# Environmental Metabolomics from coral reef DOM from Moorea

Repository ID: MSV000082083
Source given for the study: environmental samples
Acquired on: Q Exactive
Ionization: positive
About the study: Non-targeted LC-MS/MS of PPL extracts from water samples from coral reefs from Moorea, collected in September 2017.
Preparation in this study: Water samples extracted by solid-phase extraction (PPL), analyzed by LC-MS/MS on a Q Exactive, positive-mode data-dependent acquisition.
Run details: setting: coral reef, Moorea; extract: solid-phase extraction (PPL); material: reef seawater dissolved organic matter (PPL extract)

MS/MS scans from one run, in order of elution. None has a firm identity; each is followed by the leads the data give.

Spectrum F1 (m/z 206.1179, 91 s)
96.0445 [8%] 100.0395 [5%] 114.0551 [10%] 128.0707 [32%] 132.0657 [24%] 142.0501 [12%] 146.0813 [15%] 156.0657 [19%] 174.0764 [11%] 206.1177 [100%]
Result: Ion formula probably C12H16NO2+.

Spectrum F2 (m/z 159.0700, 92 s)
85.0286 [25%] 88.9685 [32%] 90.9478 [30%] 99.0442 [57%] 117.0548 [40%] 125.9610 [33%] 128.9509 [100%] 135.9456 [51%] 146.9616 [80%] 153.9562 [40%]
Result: Reads as inorganic or metal-containing ion. A better scan would help confirm this.

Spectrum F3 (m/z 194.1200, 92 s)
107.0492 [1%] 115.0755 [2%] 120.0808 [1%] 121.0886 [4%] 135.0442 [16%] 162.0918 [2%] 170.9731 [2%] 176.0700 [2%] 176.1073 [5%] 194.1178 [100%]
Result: C11H16NO2+; most likely C11H15NO2 as [M+H]+. No structure assigned.
Annotated peaks: 107.0492 C7H7O+ loss of C4H9NO; 115.0755 C6H11O2+ loss of C5H5N; 120.0808 C8H10N+ loss of C3H6O2; 121.0886 C8H11N+•; 135.0442 C8H7O2+ loss of C3H9N; 162.0918 C10H12NO+ loss of CH4O; 176.1073 C11H14NO+ loss of H2O; 194.1178 C11H16NO2+ (precursor)

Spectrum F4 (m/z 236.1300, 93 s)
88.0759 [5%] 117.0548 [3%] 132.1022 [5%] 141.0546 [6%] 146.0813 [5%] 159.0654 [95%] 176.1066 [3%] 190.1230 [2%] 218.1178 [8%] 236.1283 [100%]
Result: Ion formula probably C13H18NO3+.

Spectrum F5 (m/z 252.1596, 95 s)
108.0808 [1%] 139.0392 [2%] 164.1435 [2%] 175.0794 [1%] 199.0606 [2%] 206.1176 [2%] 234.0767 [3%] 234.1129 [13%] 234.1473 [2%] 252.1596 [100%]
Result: Ion formula probably C14H22NO3+. This ion alone may not settle the call.

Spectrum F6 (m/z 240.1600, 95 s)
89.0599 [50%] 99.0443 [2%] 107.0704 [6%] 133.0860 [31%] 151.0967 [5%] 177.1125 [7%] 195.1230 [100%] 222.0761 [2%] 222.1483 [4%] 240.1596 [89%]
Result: Ion formula probably C13H22NO3+. A better scan would help confirm this.

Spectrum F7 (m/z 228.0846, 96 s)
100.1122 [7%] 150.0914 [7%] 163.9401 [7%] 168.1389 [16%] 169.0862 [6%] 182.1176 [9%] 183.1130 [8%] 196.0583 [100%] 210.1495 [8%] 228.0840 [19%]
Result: C8H15NNaO5+; most likely C8H15NO5 as [M+Na]+. No structure assigned.
Annotated peaks: 100.1122 C6H14N+ loss of C2HNaO5; 196.0583 C7H11NNaO4+ loss of CH4O; 228.0840 C8H15NNaO5+ (precursor)

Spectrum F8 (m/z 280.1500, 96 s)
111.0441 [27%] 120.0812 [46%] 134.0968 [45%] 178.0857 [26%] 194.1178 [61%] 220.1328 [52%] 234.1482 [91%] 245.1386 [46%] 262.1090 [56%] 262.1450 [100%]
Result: By mass alone: 134.0968 C9H12N+, 120.0812 C8H10N+. Possible markers: 120.0812 (phenylalanine immonium). No confident formula. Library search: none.

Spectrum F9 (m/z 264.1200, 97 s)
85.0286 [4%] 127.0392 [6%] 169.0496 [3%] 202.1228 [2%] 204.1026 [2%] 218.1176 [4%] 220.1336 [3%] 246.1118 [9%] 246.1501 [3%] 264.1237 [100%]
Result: By mass alone: 169.0496 C8H9O4+, 127.0392 C6H7O3+, 85.0286 C4H5O2+. No confident formula. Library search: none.

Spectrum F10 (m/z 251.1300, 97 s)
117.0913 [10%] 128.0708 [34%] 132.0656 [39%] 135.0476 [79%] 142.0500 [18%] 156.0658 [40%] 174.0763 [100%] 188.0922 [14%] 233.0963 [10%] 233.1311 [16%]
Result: By mass alone: 117.0913 C6H13O2+. No confident formula. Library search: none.

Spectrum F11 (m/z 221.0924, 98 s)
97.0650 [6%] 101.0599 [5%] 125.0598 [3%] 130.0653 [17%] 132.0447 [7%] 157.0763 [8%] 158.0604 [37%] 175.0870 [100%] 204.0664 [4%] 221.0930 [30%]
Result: Tentatively Oxindolylalanine, NC(CC1C(=O)Nc2ccccc21)C(=O)O (C11H12N2O3, [M+H]+). Class: Indoles and derivatives.
Possible structures for C11H12N2O3 [M+H]+ (probability): Oxindolylalanine, NC(CC1C(=O)Nc2ccccc21)C(=O)O, p=0.64; O=C(O)C1CC2c3ccccc3NOC2N1, p=0.04; 2-(3-amino-2-oxo-3,4-dihydro-1H-quinolin-4-yl)acetic acid, NC1C(=O)Nc2ccccc2C1CC(=O)O, p=0.04; O=C(O)C1CC2(O)c3ccccc3NC2N1, p=0.03; not listed, p=0.25
Annotated peaks: 97.0650 C6H9O+ loss of C5H4N2O2; 101.0599 C5H9O2+ loss of C6H4N2O; 130.0653 C9H8N+ loss of C2H5NO3; 132.0447 C8H6NO+ loss of C3H7NO2; 157.0763 C10H9N2+ loss of CH2O2 + H2O; 158.0604 C10H8NO+ loss of CH5NO2; 175.0870 C10H11N2O+ loss of CH2O2; 204.0664 C11H10NO3+ loss of NH3; 221.0930 C11H13N2O3+ (precursor)

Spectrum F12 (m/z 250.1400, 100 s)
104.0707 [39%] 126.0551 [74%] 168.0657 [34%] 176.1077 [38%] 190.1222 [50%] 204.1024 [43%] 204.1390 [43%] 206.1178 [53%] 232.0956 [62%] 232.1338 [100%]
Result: By mass alone: 126.0551 C6H8NO2+, 104.0707 C4H10NO2+. No confident formula. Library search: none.

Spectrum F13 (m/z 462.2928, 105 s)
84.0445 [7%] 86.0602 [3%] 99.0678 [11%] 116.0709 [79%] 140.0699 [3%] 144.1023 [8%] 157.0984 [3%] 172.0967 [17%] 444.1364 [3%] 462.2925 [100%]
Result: By mass alone: 172.0967 C8H14NO3+, 144.1023 C7H14NO2+, 116.0709 C5H10NO2+, 84.0445 C4H6NO+. No confident formula. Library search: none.

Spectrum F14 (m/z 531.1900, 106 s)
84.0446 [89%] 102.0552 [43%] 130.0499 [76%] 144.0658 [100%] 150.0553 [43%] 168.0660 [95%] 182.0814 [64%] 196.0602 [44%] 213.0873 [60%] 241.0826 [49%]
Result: By mass alone: 168.0660 C8H10NO3+, 144.0658 C6H10NO3+, 130.0499 C5H8NO3+, 102.0552 C4H8NO2+, 84.0446 C4H6NO+. Possible markers: 84.0446 (glutamate or glutamine fragment). No confident formula. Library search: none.

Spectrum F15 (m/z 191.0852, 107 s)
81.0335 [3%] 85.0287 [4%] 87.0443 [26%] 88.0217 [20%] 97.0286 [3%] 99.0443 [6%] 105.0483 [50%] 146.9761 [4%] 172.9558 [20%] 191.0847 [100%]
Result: C7H15N2O2S+; most likely C7H14N2O2S as [M+H]+. No structure assigned.
Annotated peaks: 81.0335 C5H5O+ loss of C2H10N2OS; 85.0287 C4H5O2+ loss of C3H10N2S; 87.0443 C4H7O2+ loss of C3H8N2S; 88.0217 C3H6NS+ loss of C4H9NO2; 97.0286 C5H5O2+ loss of C2H10N2S; 99.0443 C5H7O2+ loss of C2H8N2S; 105.0483 C3H9N2S+ loss of C4H6O2; 191.0847 C7H15N2O2S+ (precursor)

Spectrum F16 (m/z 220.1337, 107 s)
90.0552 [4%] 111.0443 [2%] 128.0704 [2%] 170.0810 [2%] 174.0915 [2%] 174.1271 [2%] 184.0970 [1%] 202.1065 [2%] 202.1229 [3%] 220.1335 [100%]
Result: C13H18NO2+; most likely C13H17NO2 as [M+H]+. No structure assigned.
Annotated peaks: 90.0552 C3H8NO2+ loss of C10H10; 111.0443 C6H7O2+ loss of C7H11N; 128.0704 C6H10NO2+ loss of C7H8; 174.0915 C11H12NO+ loss of C2H6O; 174.1271 C12H16N+ loss of CH2O2; 202.1229 C13H16NO+ loss of H2O; 220.1335 C13H18NO2+ (precursor)

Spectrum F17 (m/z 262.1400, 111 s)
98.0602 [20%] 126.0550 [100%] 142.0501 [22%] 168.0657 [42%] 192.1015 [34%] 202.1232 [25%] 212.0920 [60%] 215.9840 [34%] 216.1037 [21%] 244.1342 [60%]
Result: By mass alone: 168.0657 C8H10NO3+, 142.0501 C6H8NO3+, 126.0550 C6H8NO2+, 98.0602 C5H8NO+. No confident formula. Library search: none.

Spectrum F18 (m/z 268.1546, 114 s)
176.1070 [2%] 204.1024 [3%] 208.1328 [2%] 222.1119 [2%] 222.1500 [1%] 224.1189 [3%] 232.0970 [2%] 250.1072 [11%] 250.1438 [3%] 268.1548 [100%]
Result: Composition C14H22NO4+; not identified further.

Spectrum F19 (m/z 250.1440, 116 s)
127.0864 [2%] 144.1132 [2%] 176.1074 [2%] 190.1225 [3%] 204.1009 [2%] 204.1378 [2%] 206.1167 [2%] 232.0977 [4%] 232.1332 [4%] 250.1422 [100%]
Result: Precursor loses H2O to 232.1332, CH2O2 to 204.1378, C2H6O to 204.1009, C2H4O2 to 190.1225. By mass alone: 144.1132 C6H14N3O+, 127.0864 C6H11N2O+. No confident formula. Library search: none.

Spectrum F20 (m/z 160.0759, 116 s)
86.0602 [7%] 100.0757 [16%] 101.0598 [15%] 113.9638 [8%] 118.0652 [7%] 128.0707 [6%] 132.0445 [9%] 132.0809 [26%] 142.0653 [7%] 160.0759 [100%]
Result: C10H10NO+; most likely C10H9NO as [M+H]+. No structure assigned.

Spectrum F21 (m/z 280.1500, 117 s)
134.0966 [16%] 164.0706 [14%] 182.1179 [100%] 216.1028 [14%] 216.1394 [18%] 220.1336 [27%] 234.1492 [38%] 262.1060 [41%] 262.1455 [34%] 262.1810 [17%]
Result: No confident formula. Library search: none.

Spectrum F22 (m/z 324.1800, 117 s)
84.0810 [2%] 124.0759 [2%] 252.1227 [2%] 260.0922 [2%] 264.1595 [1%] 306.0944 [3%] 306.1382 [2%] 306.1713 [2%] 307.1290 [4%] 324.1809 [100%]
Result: Precursor loses C2H4O2 to 264.1595. By mass alone: 124.0759 C7H10NO+, 84.0810 C5H10N+. Possible markers: 84.0810 (lysine or pipecolate immonium). No confident formula. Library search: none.

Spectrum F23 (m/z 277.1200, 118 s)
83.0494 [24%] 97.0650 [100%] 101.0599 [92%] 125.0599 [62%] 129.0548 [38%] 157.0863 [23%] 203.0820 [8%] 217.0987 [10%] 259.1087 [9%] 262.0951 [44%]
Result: Formula candidates: C12H22O5P+ 0.71; C11H18FN2O5+ 0.20. Top candidate: [M+H]+ of C12H21O5P. Assuming C12H22O5P+: main product ions: 259.1087 C12H20O4P+, 217.0987 C10H18O3P+, 125.0599 C7H9O2+, 101.0599 C5H9O2+, 97.0650 C6H9O+, 83.0494 C5H7O+. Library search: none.

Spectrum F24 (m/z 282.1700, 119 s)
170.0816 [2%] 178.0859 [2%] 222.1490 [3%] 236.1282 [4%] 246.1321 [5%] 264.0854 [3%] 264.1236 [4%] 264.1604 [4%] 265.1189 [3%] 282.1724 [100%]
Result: Precursor loses H2O to 264.1604, C2H6O to 236.1282, C2H4O2 to 222.1490. By mass alone: 170.0816 C8H12NO3+. No confident formula. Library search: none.

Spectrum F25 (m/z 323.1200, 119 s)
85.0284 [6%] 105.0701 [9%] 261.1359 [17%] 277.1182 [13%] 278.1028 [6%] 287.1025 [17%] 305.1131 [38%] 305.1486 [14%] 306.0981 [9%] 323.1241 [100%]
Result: By mass alone: 105.0701 C8H9+, 85.0284 C4H5O2+. No confident formula. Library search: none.

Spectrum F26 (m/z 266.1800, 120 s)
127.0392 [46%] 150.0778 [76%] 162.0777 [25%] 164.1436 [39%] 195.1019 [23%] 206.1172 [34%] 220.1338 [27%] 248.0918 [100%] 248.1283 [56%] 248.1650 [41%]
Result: No confident formula. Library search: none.

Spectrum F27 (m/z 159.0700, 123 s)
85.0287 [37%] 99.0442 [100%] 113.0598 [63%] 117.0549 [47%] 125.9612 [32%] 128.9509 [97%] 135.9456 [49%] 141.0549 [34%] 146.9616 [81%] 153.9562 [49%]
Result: Reads as inorganic or metal-containing ion. A better scan would help confirm this.

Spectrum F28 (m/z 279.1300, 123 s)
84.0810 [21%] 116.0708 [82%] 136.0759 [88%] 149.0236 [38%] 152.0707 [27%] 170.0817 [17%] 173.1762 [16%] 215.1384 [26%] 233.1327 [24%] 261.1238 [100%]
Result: By mass alone: 152.0707 C8H10NO2+, 136.0759 C8H10NO+, 116.0708 C5H10NO2+, 84.0810 C5H10N+. Possible markers: 136.0759 (tyrosine immonium), 84.0810 (lysine or pipecolate immonium). No confident formula. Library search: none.

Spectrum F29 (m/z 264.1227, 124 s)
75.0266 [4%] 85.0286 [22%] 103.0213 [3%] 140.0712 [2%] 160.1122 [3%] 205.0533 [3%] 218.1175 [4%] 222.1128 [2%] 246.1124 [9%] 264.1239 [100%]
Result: Ion formula probably C14H18NO4+. A better scan would help confirm this.
Annotated peaks: 85.0286 C4H5O2+ loss of C10H13NO2; 140.0712 C7H10NO2+ loss of C7H8O2; 160.1122 C11H14N+ loss of C3H4O4; 218.1175 C13H16NO2+ loss of CH2O2; 222.1128 C12H16NO3+ loss of C2H2O; 246.1124 C14H16NO3+ loss of H2O; 264.1239 C14H18NO4+ (precursor)

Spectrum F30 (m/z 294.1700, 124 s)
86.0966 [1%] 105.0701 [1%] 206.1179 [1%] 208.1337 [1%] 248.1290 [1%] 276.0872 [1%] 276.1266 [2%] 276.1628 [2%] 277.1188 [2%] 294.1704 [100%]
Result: Ion formula probably C16H24NO4+. A better scan would help confirm this.

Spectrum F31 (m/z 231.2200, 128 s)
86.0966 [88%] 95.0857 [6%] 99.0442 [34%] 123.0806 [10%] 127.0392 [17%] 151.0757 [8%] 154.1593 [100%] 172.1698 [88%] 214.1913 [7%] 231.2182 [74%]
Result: By mass alone: 172.1698 C10H22NO+, 154.1593 C10H20N+, 86.0966 C5H12N+. Possible markers: 86.0966 (leucine or isoleucine immonium). No confident formula. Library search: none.

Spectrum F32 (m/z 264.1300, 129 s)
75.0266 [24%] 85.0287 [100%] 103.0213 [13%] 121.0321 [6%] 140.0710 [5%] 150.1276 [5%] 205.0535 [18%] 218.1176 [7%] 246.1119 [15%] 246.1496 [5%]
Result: No confident formula. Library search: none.

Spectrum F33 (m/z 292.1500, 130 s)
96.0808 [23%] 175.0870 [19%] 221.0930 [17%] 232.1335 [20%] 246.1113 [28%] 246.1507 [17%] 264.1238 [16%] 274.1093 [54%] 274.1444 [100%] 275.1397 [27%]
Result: By mass alone: 96.0808 C6H10N+. No confident formula. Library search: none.

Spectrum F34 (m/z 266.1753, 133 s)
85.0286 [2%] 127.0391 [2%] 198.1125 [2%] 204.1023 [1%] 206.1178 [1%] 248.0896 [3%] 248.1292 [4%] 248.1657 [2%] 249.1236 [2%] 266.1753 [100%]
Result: Ion formula probably C15H24NO3+.
Annotated peaks: 85.0286 C4H5O2+ loss of C11H19NO; 127.0391 C6H7O3+ loss of C9H17N; 198.1125 C10H16NO3+ loss of C5H8; 204.1023 C12H14NO2+ loss of C3H10O; 206.1178 C12H16NO2+ loss of C3H8O; 248.1657 C15H22NO2+ loss of H2O; 266.1753 C15H24NO3+ (precursor)
